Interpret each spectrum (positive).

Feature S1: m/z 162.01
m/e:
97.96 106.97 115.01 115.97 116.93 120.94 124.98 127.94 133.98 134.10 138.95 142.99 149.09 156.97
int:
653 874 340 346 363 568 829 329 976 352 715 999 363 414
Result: Likely inorganic or metal-containing ion. tR 1.7 min.

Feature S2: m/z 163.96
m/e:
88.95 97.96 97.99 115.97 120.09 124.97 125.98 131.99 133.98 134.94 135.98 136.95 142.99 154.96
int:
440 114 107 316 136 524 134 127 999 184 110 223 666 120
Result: Likely inorganic or metal-containing ion. tR 1.8 min.

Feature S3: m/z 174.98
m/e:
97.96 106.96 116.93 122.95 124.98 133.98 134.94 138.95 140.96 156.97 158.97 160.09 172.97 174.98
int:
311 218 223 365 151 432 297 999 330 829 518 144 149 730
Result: Likely inorganic or metal-containing ion. tR 1.8 min.

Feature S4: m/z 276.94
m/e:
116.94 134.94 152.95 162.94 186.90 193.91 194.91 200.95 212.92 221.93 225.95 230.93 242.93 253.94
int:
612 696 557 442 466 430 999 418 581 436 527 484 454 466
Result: Likely inorganic or metal-containing ion. tR 1.8 min.

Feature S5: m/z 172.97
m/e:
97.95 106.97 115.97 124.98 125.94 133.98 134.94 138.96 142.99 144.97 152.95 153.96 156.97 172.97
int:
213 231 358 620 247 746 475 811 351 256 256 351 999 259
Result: Likely inorganic or metal-containing ion. tR 1.8 min.

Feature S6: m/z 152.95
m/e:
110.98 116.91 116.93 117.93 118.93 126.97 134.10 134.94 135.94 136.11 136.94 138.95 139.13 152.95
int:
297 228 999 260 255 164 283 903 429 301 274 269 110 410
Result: Likely inorganic or metal-containing ion. A better scan would help confirm this. tR 1.8 min.

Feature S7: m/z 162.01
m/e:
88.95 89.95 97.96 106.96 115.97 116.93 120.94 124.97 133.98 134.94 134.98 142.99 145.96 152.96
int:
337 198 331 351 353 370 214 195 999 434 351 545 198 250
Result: Likely inorganic or metal-containing ion. tR 1.8 min.

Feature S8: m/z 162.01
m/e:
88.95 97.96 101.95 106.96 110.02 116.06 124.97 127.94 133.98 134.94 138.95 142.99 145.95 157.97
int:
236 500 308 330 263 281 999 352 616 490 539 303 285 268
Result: Likely inorganic or metal-containing ion. tR 1.9 min.

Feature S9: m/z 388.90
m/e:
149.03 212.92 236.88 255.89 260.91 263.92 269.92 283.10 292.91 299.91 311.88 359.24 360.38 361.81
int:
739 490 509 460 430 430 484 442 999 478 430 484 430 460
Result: Likely inorganic or metal-containing ion. tR 1.9 min.

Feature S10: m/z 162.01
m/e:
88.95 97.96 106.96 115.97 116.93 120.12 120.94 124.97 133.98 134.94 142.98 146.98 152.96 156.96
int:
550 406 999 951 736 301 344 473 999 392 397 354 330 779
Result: Likely inorganic or metal-containing ion. tR 1.9 min.

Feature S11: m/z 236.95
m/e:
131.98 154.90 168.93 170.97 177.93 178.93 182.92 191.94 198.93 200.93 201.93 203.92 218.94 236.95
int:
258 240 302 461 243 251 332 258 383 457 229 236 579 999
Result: Likely inorganic or metal-containing ion. tR 1.9 min.

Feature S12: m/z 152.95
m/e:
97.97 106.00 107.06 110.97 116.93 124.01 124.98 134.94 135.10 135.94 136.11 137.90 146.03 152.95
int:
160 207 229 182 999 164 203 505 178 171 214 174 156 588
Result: Likely inorganic or metal-containing ion. tR 1.9 min.

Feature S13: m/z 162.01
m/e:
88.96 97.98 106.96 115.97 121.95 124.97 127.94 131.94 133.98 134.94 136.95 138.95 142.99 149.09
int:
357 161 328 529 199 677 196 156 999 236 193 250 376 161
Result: Likely inorganic or metal-containing ion. tR 1.9 min.

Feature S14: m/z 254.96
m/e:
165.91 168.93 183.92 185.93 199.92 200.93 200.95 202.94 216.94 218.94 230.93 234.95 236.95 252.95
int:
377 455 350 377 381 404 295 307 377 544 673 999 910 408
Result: Likely inorganic or metal-containing ion. tR 1.9 min.

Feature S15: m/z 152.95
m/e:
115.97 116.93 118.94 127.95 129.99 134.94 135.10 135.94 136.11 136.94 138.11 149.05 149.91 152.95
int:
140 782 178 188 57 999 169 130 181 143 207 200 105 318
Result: Likely inorganic or metal-containing ion. A better scan would help confirm this. tR 1.9 min.

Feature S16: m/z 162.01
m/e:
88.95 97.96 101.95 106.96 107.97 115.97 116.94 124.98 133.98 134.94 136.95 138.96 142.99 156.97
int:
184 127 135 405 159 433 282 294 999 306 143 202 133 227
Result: Likely inorganic or metal-containing ion. tR 2.0 min.

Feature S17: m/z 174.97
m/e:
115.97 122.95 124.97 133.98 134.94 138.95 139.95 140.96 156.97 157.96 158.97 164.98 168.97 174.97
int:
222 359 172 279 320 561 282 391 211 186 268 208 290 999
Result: Likely inorganic or metal-containing ion. tR 2.0 min.

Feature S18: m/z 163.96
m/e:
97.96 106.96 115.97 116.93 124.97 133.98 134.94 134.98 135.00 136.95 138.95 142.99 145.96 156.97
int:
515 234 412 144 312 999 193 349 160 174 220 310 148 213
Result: Likely inorganic or metal-containing ion. tR 2.0 min.

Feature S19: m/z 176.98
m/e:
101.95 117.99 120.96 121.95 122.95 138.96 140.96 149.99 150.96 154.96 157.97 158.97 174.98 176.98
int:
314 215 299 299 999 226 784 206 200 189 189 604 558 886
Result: Likely inorganic or metal-containing ion. tR 2.0 min.

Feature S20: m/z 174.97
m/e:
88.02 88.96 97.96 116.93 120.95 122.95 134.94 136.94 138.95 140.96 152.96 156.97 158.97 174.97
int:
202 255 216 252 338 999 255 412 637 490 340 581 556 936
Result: Likely inorganic or metal-containing ion. tR 2.0 min.

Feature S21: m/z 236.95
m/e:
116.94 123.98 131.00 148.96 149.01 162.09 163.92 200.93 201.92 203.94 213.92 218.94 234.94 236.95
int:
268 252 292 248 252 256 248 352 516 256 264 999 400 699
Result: Likely inorganic or metal-containing ion. tR 2.0 min.

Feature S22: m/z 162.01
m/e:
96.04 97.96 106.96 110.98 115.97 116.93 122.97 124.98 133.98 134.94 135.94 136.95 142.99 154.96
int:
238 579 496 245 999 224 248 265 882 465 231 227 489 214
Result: Likely inorganic or metal-containing ion. tR 2.0 min.

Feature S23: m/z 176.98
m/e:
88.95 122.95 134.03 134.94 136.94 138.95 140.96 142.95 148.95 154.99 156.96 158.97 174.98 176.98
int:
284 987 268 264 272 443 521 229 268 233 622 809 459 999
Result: Likely inorganic or metal-containing ion. tR 2.0 min.

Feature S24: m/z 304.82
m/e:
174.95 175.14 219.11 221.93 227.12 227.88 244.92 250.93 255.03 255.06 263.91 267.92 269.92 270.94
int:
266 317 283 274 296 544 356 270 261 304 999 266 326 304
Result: Likely inorganic or metal-containing ion. tR 2.0 min.

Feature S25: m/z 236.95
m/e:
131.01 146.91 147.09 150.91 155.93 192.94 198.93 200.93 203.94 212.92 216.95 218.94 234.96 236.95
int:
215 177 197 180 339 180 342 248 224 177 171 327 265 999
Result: Likely inorganic or metal-containing ion. tR 2.1 min.

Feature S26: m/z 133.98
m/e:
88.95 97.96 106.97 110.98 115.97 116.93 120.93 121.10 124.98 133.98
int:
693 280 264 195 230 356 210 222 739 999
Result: Likely inorganic or metal-containing ion. tR 2.1 min.

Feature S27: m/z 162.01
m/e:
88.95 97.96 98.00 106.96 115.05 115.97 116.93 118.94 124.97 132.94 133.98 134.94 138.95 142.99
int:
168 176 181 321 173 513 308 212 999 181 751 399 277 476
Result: Likely inorganic or metal-containing ion. tR 2.1 min.

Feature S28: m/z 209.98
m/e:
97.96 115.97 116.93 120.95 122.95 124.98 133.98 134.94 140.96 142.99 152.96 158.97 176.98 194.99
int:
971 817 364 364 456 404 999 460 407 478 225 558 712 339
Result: Likely inorganic or metal-containing ion. tR 2.1 min.

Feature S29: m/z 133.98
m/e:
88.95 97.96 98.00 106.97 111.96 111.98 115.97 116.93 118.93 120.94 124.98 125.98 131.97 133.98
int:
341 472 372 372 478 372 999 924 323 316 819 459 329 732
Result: Likely inorganic or metal-containing ion. tR 2.1 min.

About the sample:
Species: Homo sapiens
Acquired on: maXis
Method: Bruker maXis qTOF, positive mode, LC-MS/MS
Material: sputum
Clinical group: cystic fibrosis
Extract: ethyl acetate then methanol
Project: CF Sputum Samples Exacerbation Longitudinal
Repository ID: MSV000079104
